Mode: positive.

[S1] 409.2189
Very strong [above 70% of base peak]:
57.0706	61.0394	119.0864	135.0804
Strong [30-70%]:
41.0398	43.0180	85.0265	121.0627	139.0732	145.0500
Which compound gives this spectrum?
Tentative composition C22H33O7+. This ion alone may not settle the call. tR 10.4 min. Collision energy 20.

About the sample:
Species: Homo sapiens
Mass spectrometer: Bruker TIMS tof MS
Extract: FASP residue (concentrate)
Material: urine
Sample metadata: chromatography: Reversed phase; Bruker Intensity Solo 1.8 C18-2 (2.1 × 100 mm 1.8 μm 90 Å)
Study: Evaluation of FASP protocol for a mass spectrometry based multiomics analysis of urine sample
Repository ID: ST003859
